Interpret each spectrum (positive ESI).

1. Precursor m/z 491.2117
57.0707, 12 [C4H9+]
81.0704, 100 [C6H9+]
83.0498, 31 [C5H7O+]
85.0290, 15 [C4H5O2+]
99.0806, 24 [C6H11O+]
105.0184, 11 [C3H5O4+]
117.0915, 10 [C6H13O2+]
123.0805, 15 [C8H11O+]
125.0600, 12 [C7H9O2+]
127.0389, 20 [C6H7O3+]
145.1011, 9 [C11H13+]
163.1117, 17 [C11H15O+]
243.1592, 15 [C13H23O4+]
317.0846, 10
333.0783, 21
335.3080, 8
335.3420, 10
491.2056, 28
Interpretation: Best ion formula, uncertain: C22H35O12+. Another ion of the same compound would help confirm this. Estimated probability 0.90. RT = 291 s

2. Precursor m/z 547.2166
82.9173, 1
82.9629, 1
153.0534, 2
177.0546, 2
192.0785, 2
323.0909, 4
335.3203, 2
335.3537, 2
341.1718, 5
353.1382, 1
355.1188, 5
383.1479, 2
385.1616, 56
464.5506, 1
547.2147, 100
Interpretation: Best ion formula, uncertain: C28H35O11+. Another ion of the same compound would help confirm this. RT = 311 s

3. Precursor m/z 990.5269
85.0289, 7 [C4H5O2+]
145.0493, 8 [C6H9O4+]
187.1479, 5 [C14H19+]
191.1429, 6 [C13H19O+]
201.1629, 6
219.1741, 6 [C15H23O+]
296.9870, 4
335.3393, 5
405.3145, 14 [C29H41O+]
411.3217, 5
423.3261, 40 [C29H43O2+]
425.3430, 4 [C29H45O2+]
441.3365, 71 [C29H45O3+]
451.3194, 15
469.3310, 100 [C30H45O4+]
487.3410, 29 [C30H47O5+]
660.1360, 4
746.2982, 6
Interpretation: [M+NH4]+ of C48H76O20; a weak lead is CC1(C)CCC2(C(=O)OC3OC(CO)C(O)C(O)C3O)CCC3(C)C(=CCC4C5(C)CC(O)C(OC6OC(CO)C(O)C(O)C6OC6OC(CO)C(O)C(O)C6O)C(C)(C=O)C5CCC43C)C2C1 or something close to it. Class: Prenol lipids. Estimated probability 0.53. RT = 304 s.
Possible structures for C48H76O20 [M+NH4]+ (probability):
CC1(C)CCC2(C(=O)OC3OC(CO)C(O)C(O)C3O)CCC3(C)C(=CCC4C5(C)CC(O)C(OC6OC(CO)C(O)C(O)C6OC6OC(CO)C(O)C(O)C6O)C(C)(C=O)C5CCC43C)C2C1, p=0.17
C=C(C(=O)O)C1CCC2(C)C(CC=C3C4CC(C)(C)CCC4(C(=O)OC4OC(COC5OC(CO)C(O)C(O)C5O)C(O)C(OC5OC(CO)C(O)C(O)C5O)C4O)CCC32C)C1(C)CCCO, p=0.12
C=C(C(=O)O)C1CCC2(C)C(CC=C3C4CC(C)(C)CCC4(C(=O)OC4OC(COC5OC(CO)C(O)C(OC6OC(CO)C(O)C(O)C6O)C5O)C(O)C(O)C4O)CCC32C)C1(C)CCCO, p=0.04
something else, p=0.67

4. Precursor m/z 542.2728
62.0608, 13 [C2H8NO+]
67.0549, 9 [C5H7+]
83.0857, 6 [C6H11+]
85.0289, 12 [C4H5O2+]
89.0601, 7
109.1011, 10 [C8H13+]
121.1011, 10 [C9H13+]
139.1114, 7 [C9H15O+]
155.1068, 9 [C9H15O2+]
181.1217, 8 [C11H17O2+]
199.1330, 100 [C11H19O3+]
229.1434, 17 [C12H21O4+]
241.1432, 17 [C13H21O4+]
255.1585, 14 [C14H23O4+]
333.2423, 7 [C21H33O3+]
335.3644, 13
335.3999, 9
364.1501, 8
Interpretation: Best ion formula, uncertain: C28H41NNaO8+. Another ion of the same compound would help confirm this. Estimated probability 0.57. RT = 367 s

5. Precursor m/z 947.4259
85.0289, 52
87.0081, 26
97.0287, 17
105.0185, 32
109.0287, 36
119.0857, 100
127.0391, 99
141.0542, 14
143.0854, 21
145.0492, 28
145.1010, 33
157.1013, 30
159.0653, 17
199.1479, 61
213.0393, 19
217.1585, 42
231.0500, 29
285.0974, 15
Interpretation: Small ions: 159.0653 C7H11O4+, 157.1013 C12H13+, 145.1010 C11H13+, 143.0854 C11H11+, 127.0391 C6H7O3+, 119.0857 C9H11+, 109.0287 C6H5O2+, 105.0185 C3H5O4+, 97.0287 C5H5O2+, 87.0081 C3H3O3+, 85.0289 C4H5O2+. RT = 372 s

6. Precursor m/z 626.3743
81.0705, 16 [C6H9+]
85.0289, 6 [C4H5O2+]
95.0860, 17 [C7H11+]
97.0288, 10 [C5H5O2+]
109.1015, 12 [C8H13+]
123.1169, 15 [C9H15+]
133.0496, 5 [C5H9O4+]
137.1323, 8 [C10H17+]
145.0495, 7 [C6H9O4+]
147.1170, 6 [C11H15+]
165.1271, 7 [C11H17O+]
173.1176, 10 [C9H17O3+]
179.1428, 7 [C12H19O+]
243.2109, 10 [C18H27+]
261.2212, 26 [C18H29O+]
279.2318, 100 [C18H31O2+]
297.2424, 51 [C18H33O3+]
315.2524, 10 [C18H35O4+]
Interpretation: Best ion formula, uncertain: C29H56NO13+. Estimated probability 0.73. RT = 354 s

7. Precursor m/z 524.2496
58.0659, 22 [C3H8N+]
60.0451, 6 [C2H6NO+]
72.0814, 8 [C4H10N+]
85.0289, 7 [C4H5O2+]
100.0760, 24 [C5H10NO+]
109.0287, 6 [C6H5O2+]
114.0915, 9 [C6H12NO+]
119.0856, 58 [C9H11+]
127.0390, 13 [C6H7O3+]
145.1011, 6 [C11H13+]
157.1010, 6 [C12H13+]
159.1168, 5 [C12H15+]
199.1479, 29 [C15H19+]
217.1585, 44 [C15H21O+]
258.1849, 13 [C17H24NO+]
276.1955, 25 [C17H26NO2+]
480.2596, 17 [C25H38NO8+ (loss of CO2)]
524.2490, 100 [C26H38NO10+ precursor]
Interpretation: Best ion formula, uncertain: C26H38NO10+. Estimated probability 0.65. RT = 371 s

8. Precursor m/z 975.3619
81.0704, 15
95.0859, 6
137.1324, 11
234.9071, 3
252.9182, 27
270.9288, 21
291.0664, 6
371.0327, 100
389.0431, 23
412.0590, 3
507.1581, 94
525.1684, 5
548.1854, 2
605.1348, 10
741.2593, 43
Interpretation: Small ions: 137.1324 C10H17+, 95.0859 C7H11+, 81.0704 C6H9+. RT = 324 s

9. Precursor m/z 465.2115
69.0341, 7 [C4H5O+]
81.0341, 10 [C5H5O+]
85.0290, 7 [C4H5O2+]
85.0653, 15 [C5H9O+]
105.0703, 8 [C8H9+]
109.0286, 11 [C6H5O2+]
119.0857, 100 [C9H11+]
123.0440, 5 [C7H7O2+]
127.0390, 28 [C6H7O3+]
129.0184, 5 [C5H5O4+]
133.1012, 10 [C10H13+]
137.0960, 5 [C9H13O+]
145.1010, 17 [C11H13+]
151.0751, 5 [C9H11O2+]
165.0910, 33 [C10H13O2+]
189.1636, 10 [C14H21+]
199.1481, 8 [C15H19+]
217.1590, 6 [C15H21O+]
Interpretation: Best ion formula, uncertain: C24H33O9+. Another ion of the same compound would help confirm this. Estimated probability 0.88. RT = 373 s

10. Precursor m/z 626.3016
85.0289, 34 [C4H5O2+]
95.0859, 17 [C7H11+]
107.0858, 18 [C8H11+]
119.0858, 21 [C9H11+]
121.0648, 42 [C8H9O+]
127.0391, 16 [C6H7O3+]
135.1167, 26 [C10H15+]
141.0182, 35 [C6H5O4+]
145.0494, 56 [C6H9O4+]
159.0286, 13 [C6H7O5+]
159.1166, 37 [C12H15+]
163.0600, 33 [C6H11O5+]
163.1117, 28 [C11H15O+]
177.1281, 14 [C12H17O+]
177.1636, 25 [C13H21+]
191.1790, 15 [C14H23+]
201.1638, 58 [C15H21+]
219.1744, 100 [C15H23O+]
Interpretation: Best ion formula, uncertain: C27H48NO15+. Estimated probability 0.84. RT = 291 s

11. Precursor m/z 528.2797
85.0290, 33 [C4H5O2+]
97.0288, 13 [C5H5O2+]
99.0440, 9 [C5H7O2+]
105.0187, 34 [C3H5O4+]
109.0285, 15 [C6H5O2+]
119.0857, 100 [C9H11+]
127.0389, 49 [C6H7O3+]
145.0493, 20 [C6H9O4+]
145.1009, 43 [C11H13+]
159.0288, 8 [C6H7O5+]
159.1168, 8 [C12H15+]
166.9564, 7
199.1480, 10 [C15H19+]
217.1585, 35 [C15H21O+]
231.0497, 20 [C9H11O7+]
343.6624, 6
402.1990, 8
442.1852, 8
Interpretation: C26H42NO10+; most likely C26H38O10 as [M+NH4]+. No structure assigned. Estimated probability 0.85. RT = 372 s

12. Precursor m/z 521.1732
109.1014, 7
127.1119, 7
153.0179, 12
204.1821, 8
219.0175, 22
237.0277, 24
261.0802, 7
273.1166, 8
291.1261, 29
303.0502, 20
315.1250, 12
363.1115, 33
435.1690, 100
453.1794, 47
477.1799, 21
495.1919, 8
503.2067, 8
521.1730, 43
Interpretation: Small ions: 127.1119 C8H15O+, 109.1014 C8H13+. RT = 372 s

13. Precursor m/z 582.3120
73.0290, 48 [C3H5O2+]
79.0548, 24 [C6H7+]
81.0704, 69 [C6H9+]
85.0288, 46 [C4H5O2+]
91.0546, 26 [C7H7+]
93.0703, 100 [C7H9+]
95.0860, 26 [C7H11+]
97.0288, 29 [C5H5O2+]
105.0702, 56 [C8H9+]
107.0859, 47 [C8H11+]
111.0808, 41 [C7H11O+]
115.0391, 24 [C5H7O3+]
119.0857, 30 [C9H11+]
131.0857, 49 [C10H11+]
133.1012, 82 [C10H13+]
159.1168, 44 [C12H15+]
161.1322, 25 [C12H17+]
173.1326, 25 [C13H17+]
Interpretation: Best ion formula, uncertain: C26H48NO13+. Estimated probability 0.65. RT = 282 s

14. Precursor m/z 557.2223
55.9916, 6
82.0459, 5
147.0439, 26 [C9H7O2+]
191.1038, 100 [C10H16NaO2+]
227.0520, 10 [C8H12NaO6+]
229.0306, 5
239.0969, 6
245.0633, 6 [C8H14NaO7+]
271.0418, 29 [C9H12NaO8+]
273.1457, 10 [C15H22NaO3+]
287.0368, 9 [C9H12NaO9+]
289.0527, 100 [C9H14NaO9+]
291.1568, 19 [C15H24NaO4+]
352.1392, 5
479.2265, 9 [C23H36NaO9+ (loss of CH2O4)]
523.2159, 17
525.1938, 10 [C23H34NaO12+ (loss of CH4O)]
557.2202, 21 [C24H38NaO13+ precursor]
Interpretation: C24H38NaO13+; most likely C24H38O13 as [M+Na]+. No structure assigned. Another ion of the same compound would help confirm this. Estimated probability 0.84. RT = 312 s

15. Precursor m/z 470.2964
57.0342, 6 [C3H5O+]
61.0292, 11 [C2H5O2+]
69.0341, 12 [C4H5O+]
73.0289, 44 [C3H5O2+]
85.0289, 77 [C4H5O2+]
89.1160, 7
97.0289, 57 [C5H5O2+]
115.0390, 44 [C5H7O3+]
127.0389, 44 [C6H7O3+]
133.0494, 53 [C5H9O4+]
145.0494, 100 [C6H9O4+]
163.0599, 18 [C6H11O5+]
172.1542, 6
223.0593, 8 [C11H11O5+]
241.0696, 7
259.0815, 7
343.7771, 8
370.2548, 6
Interpretation: C21H44NO10+; most likely C21H40O10 as [M+NH4]+. No structure assigned. Class: Fatty Acyls. Estimated probability 0.83. RT = 379 s

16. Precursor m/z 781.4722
71.0498, 26 [C4H7O+]
83.0495, 17 [C5H7O+]
85.0289, 99 [C4H5O2+]
111.0443, 32 [C6H7O2+]
129.0547, 64 [C6H9O3+]
147.0652, 24 [C6H11O4+]
153.0548, 19 [C8H9O3+]
187.1480, 26 [C14H19+]
201.1631, 28 [C15H21+]
219.1739, 23 [C15H23O+]
239.0912, 45 [C12H15O5+]
257.1021, 18 [C12H17O6+]
275.1125, 32 [C12H19O7+]
293.1230, 54 [C12H21O8+]
407.3302, 50 [C29H43O+]
435.3256, 47 [C30H43O2+]
453.3360, 86 [C30H45O3+]
471.3468, 100 [C30H47O4+]
Interpretation: [M+H]+ of C42H68O13; a weak lead is CC1OC(OC2CCC3(C)C(CCC4(C)C3CC=C3C5CC(C)(C)CCC5(C(=O)O)CCC34C)C2(C)CO)C(OC2OC(CO)C(O)C(O)C2O)C(O)C1O or something close to it. Estimated probability 0.50. RT = 318 s

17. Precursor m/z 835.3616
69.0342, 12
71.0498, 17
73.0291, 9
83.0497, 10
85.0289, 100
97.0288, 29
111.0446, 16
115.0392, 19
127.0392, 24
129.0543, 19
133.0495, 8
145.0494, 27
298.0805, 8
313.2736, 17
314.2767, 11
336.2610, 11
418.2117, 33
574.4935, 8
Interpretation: Small ions: 145.0494 C6H9O4+, 133.0495 C5H9O4+, 129.0543 C6H9O3+, 127.0392 C6H7O3+, 115.0392 C5H7O3+, 111.0446 C6H7O2+, 97.0288 C5H5O2+, 85.0289 C4H5O2+, 83.0497 C5H7O+. RT = 367 s

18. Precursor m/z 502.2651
69.0340, 7 [C4H5O+]
71.0498, 11 [C4H7O+]
85.0289, 48 [C4H5O2+]
87.0082, 13 [C3H3O3+]
97.0288, 19 [C5H5O2+]
105.0185, 92 [C3H5O4+]
109.0287, 11 [C6H5O2+]
119.0856, 23 [C9H11+]
127.0390, 65 [C6H7O3+]
127.1118, 79 [C8H15O+]
145.0493, 32 [C6H9O4+]
145.1011, 51 [C11H13+]
159.0291, 7 [C6H7O5+]
201.1636, 50 [C15H21+]
219.1742, 100 [C15H23O+]
231.0496, 26 [C9H11O7+]
249.0606, 9 [C9H13O8+]
449.2172, 5 [C24H33O8+ (loss of 2 H2O + NH3)]
Interpretation: C24H40NO10+; most likely C24H36O10 as [M+NH4]+. No structure assigned. This scan alone may not settle the call. Estimated probability 0.79. RT = 386 s

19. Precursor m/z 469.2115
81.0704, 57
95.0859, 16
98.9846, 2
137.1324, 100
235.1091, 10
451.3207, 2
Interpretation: Small ions: 137.1324 C10H17+, 95.0859 C7H11+, 81.0704 C6H9+. Candidate ion formulas, none certain: C20H39O8P2+ (score 0.30, explains 81%); C25H35NaO5P+ (score 0.10, explains 81%). RT = 330 s

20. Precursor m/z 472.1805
85.0289, 54 [C4H5O2+]
97.0287, 30 [C5H5O2+]
105.0185, 64 [C3H5O4+]
127.0390, 100 [C6H7O3+]
145.0495, 78 [C6H9O4+]
159.0287, 23 [C6H7O5+]
187.1481, 17 [C14H19+]
189.1637, 20 [C14H21+]
201.1637, 46 [C15H21+]
202.1670, 43
219.1741, 32 [C15H23O+]
220.1774, 35
231.0498, 47 [C9H11O7+]
328.2349, 19
408.3337, 59
426.3448, 18
436.3286, 71
454.3394, 55
Interpretation: Best ion formula, uncertain: C21H30NO11+. Estimated probability 0.60. RT = 341 s

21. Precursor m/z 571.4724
55.0550, 13 [C4H7+]
57.0706, 16 [C4H9+]
67.0549, 14 [C5H7+]
69.0706, 32 [C5H9+]
79.0548, 16 [C6H7+]
81.0705, 23 [C6H9+]
83.0860, 39 [C6H11+]
93.0703, 23 [C7H9+]
95.0862, 17 [C7H11+]
97.1014, 40 [C7H13+]
107.0859, 13 [C8H11+]
109.1015, 14 [C8H13+]
111.1172, 15 [C8H15+]
121.1012, 19 [C9H13+]
135.1170, 14 [C10H15+]
335.3676, 11 [C24H47+]
484.2020, 17
571.4715, 100 [C37H63O4+ precursor]
Interpretation: Best ion formula, uncertain: C37H63O4+. RT = 378 s

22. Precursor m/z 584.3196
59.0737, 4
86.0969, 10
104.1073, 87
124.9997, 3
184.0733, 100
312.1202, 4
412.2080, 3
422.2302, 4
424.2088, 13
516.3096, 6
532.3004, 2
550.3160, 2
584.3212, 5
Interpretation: Small ions: 104.1073 C5H14NO+, 86.0969 C5H12N+. Candidate ion formulas, none certain: C31H47NNaO8+ (score 0.21, explains 89%). RT = 368 s

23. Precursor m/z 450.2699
71.0497, 15 [C4H7O+]
85.0289, 16 [C4H5O2+]
107.0858, 14 [C8H11+]
109.1015, 20 [C8H13+]
119.0856, 17 [C9H11+]
121.1013, 30 [C9H13+]
127.1118, 33 [C8H15O+]
133.1012, 12 [C10H13+]
147.1167, 18 [C11H15+]
149.0961, 13 [C10H13O+]
161.0960, 16 [C11H13O+]
175.1481, 26 [C13H19+]
189.1636, 27 [C14H21+]
199.1478, 12 [C15H19+]
217.1585, 35 [C15H21O+]
235.1690, 48 [C15H23O2+]
287.0547, 43
288.0580, 100
Interpretation: C21H40NO9+; most likely C21H36O9 as [M+NH4]+. No structure assigned. This scan alone may not settle the call. Estimated probability 0.91. RT = 282 s

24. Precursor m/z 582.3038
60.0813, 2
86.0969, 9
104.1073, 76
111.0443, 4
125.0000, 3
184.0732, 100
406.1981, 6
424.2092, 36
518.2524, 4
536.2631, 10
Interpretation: Neutral losses: C2H6O to 536.2631. Small ions: 104.1073 C5H14NO+, 86.0969 C5H12N+. Candidate ion formulas, none certain: C31H45NNaO8+ (score 0.32, explains 90%). RT = 345 s

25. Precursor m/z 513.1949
141.0520, 2 [C5H10NaO3+]
163.1115, 4 [C11H15O+]
243.0473, 3 [C8H12NaO7+]
245.0642, 3 [C8H14NaO7+]
271.0415, 4
287.0373, 16 [C9H12NaO9+]
289.0529, 11 [C9H14NaO9+]
335.2945, 4
335.3295, 4
395.1716, 2 [C20H27O8+]
407.1659, 4
423.1631, 2 [C19H28NaO9+ (loss of C3H6O3)]
425.1413, 4 [C18H26NaO10+ (loss of C4H8O2)]
427.1930, 6 [C19H32NaO9+ (loss of C3H2O3)]
451.1535, 4
453.1354, 8
469.2024, 17
513.1938, 100 [C22H34NaO12+ precursor]
Interpretation: C22H34NaO12+; most likely C22H34O12 as [M+Na]+. No structure assigned. This scan alone may not settle the call. Estimated probability 0.87. RT = 289 s

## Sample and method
Sample origin: Paeonia
MS platform: Orbitrap Fusion
Material: leaf
Setting: botanical garden, adult live plants
Title: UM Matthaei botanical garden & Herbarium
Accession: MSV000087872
